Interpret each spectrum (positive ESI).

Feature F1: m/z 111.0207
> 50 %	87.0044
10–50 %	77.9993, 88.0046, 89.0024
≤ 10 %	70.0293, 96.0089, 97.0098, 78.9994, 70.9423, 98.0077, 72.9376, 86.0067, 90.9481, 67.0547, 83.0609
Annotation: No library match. No formula scored well. Low-mass fragments fit 96.0089 C4H2NO2+. It comes off at 6.4 min.

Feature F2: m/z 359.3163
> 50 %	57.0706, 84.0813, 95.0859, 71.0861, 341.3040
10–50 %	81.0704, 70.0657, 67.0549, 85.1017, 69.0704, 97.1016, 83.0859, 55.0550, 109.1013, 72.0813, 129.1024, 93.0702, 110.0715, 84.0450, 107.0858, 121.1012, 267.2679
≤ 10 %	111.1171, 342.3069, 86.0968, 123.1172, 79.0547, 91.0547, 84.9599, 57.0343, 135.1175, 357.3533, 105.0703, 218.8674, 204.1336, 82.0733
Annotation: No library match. No formula scored well. Low-mass fragments fit 135.1175 C10H15+, 123.1172 C9H15+, 121.1012 C9H13+, 111.1171 C8H15+, 109.1013 C8H13+, 107.0858 C8H11+, 97.1016 C7H13+, 95.0859 C7H11+, 93.0702 C7H9+, 91.0547 C7H7+, 86.0968 C5H12N+, 85.1017 C6H13+, 84.0813 C5H10N+, 84.0450 C4H6NO+, 83.0859 C6H11+, 81.0704 C6H9+, 79.0547 C6H7+, 72.0813 C4H10N+, 71.0861 C5H11+, 70.0657 C4H8N+, 69.0704 C5H9+, 67.0549 C5H7+, 57.0706 C4H9+, 57.0343 C3H5O+, 55.0550 C4H7+. Possible markers: 84.0813 (lysine or pipecolate immonium), 84.0450 (glutamate or glutamine fragment), 70.0657 (proline immonium). It comes off at 6.4 min.

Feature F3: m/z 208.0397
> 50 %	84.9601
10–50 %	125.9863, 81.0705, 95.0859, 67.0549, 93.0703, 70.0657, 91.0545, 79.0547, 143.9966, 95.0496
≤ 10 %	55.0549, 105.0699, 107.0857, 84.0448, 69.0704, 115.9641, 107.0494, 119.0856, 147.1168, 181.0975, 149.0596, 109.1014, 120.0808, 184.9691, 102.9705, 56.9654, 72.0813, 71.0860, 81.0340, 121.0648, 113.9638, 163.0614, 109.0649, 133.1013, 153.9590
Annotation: Reads as inorganic or metal-containing ion. This scan alone may not settle the call. It comes off at 6.5 min.

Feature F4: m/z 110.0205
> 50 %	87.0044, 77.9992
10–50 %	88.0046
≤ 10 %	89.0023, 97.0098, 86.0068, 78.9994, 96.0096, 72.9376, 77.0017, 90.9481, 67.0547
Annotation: Reads as magnesium adduct ion (MgC2H4N3O+). This scan alone may not settle the call. It comes off at 6.4 min.

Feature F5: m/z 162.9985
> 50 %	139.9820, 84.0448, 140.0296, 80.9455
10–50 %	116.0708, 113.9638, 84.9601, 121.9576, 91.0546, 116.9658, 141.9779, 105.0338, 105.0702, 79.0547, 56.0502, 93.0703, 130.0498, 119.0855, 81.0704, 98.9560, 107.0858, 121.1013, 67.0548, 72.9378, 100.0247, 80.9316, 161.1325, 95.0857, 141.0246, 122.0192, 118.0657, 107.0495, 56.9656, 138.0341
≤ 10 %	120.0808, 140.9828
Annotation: Reads as inorganic or metal-containing ion. This scan alone may not settle the call. It comes off at 6.4 min.

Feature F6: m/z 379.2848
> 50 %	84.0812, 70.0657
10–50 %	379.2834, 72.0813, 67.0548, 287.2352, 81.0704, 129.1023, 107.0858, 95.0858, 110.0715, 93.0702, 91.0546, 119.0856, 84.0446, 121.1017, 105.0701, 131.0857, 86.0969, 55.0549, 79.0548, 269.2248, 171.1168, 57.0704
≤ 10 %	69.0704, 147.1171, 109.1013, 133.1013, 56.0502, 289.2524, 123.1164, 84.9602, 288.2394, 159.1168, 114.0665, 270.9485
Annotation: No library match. No formula scored well. Low-mass fragments fit 171.1168 C13H15+, 159.1168 C12H15+, 147.1171 C11H15+, 133.1013 C10H13+, 131.0857 C10H11+, 123.1164 C9H15+, 121.1017 C9H13+, 119.0856 C9H11+, 109.1013 C8H13+, 107.0858 C8H11+, 105.0701 C8H9+, 95.0858 C7H11+, 93.0702 C7H9+, 91.0546 C7H7+, 86.0969 C5H12N+, 84.0812 C5H10N+, 84.0446 C4H6NO+, 81.0704 C6H9+, 79.0548 C6H7+, 72.0813 C4H10N+, 70.0657 C4H8N+, 69.0704 C5H9+, 67.0548 C5H7+, 57.0704 C4H9+, 56.0502 C3H6N+, 55.0549 C4H7+. Possible markers: 91.0546 (benzyl or tropylium), 84.0812 (lysine or pipecolate immonium), 84.0446 (glutamate or glutamine fragment). It comes off at 6.4 min.

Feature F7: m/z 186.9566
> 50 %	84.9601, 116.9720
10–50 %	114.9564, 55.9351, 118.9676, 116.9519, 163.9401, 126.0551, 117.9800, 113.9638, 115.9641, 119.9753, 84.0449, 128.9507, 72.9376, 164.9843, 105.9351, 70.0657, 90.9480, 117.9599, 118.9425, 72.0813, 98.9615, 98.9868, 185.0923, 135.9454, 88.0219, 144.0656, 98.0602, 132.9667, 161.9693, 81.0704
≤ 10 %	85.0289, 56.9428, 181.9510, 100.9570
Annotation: Reads as inorganic or metal-containing ion. It comes off at 6.4 min.

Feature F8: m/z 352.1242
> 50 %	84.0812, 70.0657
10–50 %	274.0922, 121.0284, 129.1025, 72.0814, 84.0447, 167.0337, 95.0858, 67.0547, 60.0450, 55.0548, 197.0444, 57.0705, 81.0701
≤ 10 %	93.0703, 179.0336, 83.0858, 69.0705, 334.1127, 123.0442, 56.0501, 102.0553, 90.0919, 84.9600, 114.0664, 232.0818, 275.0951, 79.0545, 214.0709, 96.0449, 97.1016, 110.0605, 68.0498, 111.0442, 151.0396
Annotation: Composition C13H22NO10+; not identified further. This scan alone may not settle the call. It comes off at 6.4 min.
Peaks:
- 334.1127: C13H20NO9+ (H2O lost)
- 274.0922: C11H16NO7+ (C2H6O3 lost)
- 232.0818: C9H14NO6+
- 214.0709: C9H12NO5+
- 179.0336: C9H7O4+
- 167.0337: C8H7O4+
- 151.0396: C8H7O3+
- 123.0442: C7H7O2+
- 121.0284: C7H5O2+
- 111.0442: C6H7O2+
- 110.0605: C6H8NO+
- 102.0553: C4H8NO2+
- 97.1016: C7H13+
- 96.0449: C5H6NO+
- 95.0858: C7H11+
- 93.0703: C7H9+
- 90.0919: C4H12NO+
- 84.0812: C5H10N+
- 84.0447: C4H6NO+
- 83.0858: C6H11+
- 81.0701: C6H9+
- 79.0545: C6H7+
- 72.0814: C4H10N+
- 70.0657: C4H8N+
- 69.0705: C5H9+
- 68.0498: C4H6N+
- 67.0547: C5H7+
- 60.0450: C2H6NO+
- 57.0705: C4H9+
- 56.0501: C3H6N+
- 55.0548: C4H7+

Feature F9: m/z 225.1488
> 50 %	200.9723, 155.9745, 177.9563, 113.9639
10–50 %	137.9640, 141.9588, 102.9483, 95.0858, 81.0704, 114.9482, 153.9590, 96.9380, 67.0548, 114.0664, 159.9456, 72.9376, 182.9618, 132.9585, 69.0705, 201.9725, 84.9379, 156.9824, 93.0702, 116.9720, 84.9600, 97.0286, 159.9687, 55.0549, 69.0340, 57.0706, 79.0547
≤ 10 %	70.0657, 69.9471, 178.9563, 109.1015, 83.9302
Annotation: Ion formula probably C13H21O3+. This ion alone may not settle the call. Much of the strong signal is not assigned to this ion. It comes off at 6.4 min.

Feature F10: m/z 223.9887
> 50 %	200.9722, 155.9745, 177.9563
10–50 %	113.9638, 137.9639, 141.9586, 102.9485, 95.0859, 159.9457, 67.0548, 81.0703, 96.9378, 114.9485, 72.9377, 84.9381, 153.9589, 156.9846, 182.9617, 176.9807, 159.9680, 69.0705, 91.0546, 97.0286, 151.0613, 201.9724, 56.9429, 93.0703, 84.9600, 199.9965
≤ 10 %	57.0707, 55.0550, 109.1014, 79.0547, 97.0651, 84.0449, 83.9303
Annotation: Reads as inorganic or metal-containing ion. It comes off at 6.4 min.

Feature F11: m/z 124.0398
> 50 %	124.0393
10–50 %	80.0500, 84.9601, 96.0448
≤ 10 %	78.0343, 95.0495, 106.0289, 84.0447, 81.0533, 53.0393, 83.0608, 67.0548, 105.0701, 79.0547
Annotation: Likely nicotinic acid, O=C(O)c1cccnc1 or a close isomer (C6H5NO2, [M+H]+). Likely class: Pyridines and derivatives. It comes off at 6.4 min.
Peaks:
- 124.0393: precursor
- 106.0289: C6H4NO+ (H2O lost)
- 96.0448: C5H6NO+ (CO lost)
- 80.0500: C5H6N+ (CO2 lost)
- 78.0343: C5H4N+ (CH2O2 lost)
Chance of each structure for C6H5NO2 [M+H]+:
- 0.45 nicotinic acid, O=C(O)c1cccnc1
- 0.55 other

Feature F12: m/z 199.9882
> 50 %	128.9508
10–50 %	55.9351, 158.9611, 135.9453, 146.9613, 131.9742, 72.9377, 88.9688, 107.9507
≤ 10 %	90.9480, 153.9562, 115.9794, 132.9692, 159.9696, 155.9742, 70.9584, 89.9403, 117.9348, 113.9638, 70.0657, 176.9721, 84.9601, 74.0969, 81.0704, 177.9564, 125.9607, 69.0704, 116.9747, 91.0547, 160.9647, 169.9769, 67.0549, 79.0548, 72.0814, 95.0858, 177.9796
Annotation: Reads as inorganic or metal-containing ion. It comes off at 6.5 min.

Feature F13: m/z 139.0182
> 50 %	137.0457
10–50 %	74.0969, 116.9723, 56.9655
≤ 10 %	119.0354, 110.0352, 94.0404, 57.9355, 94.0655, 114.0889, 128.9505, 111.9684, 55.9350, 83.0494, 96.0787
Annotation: Reads as inorganic or metal-containing ion. This scan alone may not settle the call. It comes off at 6.4 min.

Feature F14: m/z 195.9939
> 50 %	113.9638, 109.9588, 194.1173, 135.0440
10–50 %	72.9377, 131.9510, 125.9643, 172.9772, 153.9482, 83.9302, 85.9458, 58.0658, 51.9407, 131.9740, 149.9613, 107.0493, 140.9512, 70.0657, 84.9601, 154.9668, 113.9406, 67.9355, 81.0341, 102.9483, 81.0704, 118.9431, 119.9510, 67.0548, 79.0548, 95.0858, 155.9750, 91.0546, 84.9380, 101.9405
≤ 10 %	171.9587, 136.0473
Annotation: Reads as inorganic or metal-containing ion. It comes off at 6.4 min.

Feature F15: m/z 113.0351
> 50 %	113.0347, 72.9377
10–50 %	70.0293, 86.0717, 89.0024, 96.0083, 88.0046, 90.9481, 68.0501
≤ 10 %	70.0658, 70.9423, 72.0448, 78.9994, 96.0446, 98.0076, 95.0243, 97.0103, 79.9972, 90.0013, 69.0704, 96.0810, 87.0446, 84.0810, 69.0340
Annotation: Composition C4H5N2O2+; not identified further. Much of the strong signal is not assigned to this ion. It comes off at 6.4 min.

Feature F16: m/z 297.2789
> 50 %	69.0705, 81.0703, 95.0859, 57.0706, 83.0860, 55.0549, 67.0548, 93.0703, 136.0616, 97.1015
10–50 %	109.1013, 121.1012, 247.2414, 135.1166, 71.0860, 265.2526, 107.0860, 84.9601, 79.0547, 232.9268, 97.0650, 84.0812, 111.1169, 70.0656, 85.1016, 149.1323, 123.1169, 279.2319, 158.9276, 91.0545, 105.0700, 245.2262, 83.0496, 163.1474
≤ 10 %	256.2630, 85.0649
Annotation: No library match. No formula scored well. Neutral losses: CH4O to 265.2526. Low-mass fragments fit 123.1169 C9H15+, 111.1169 C8H15+, 109.1013 C8H13+, 97.1015 C7H13+, 95.0859 C7H11+, 93.0703 C7H9+, 91.0545 C7H7+, 85.1016 C6H13+, 84.0812 C5H10N+, 83.0860 C6H11+, 83.0496 C5H7O+, 81.0703 C6H9+, 79.0547 C6H7+, 71.0860 C5H11+, 70.0656 C4H8N+, 69.0705 C5H9+, 67.0548 C5H7+, 57.0706 C4H9+, 55.0549 C4H7+. Possible markers: 91.0545 (benzyl or tropylium), 84.0812 (lysine or pipecolate immonium), 70.0656 (proline immonium). It comes off at 6.4 min.

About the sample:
Species: Mus musculus
Mass spectrometer: Q Exactive Plus
Run details: health: acute Chagas disease (T. cruzi infected); intestine segment position: B; time: 10 days of treatment; material: large intestine tissue; treatment: vehicle
Study: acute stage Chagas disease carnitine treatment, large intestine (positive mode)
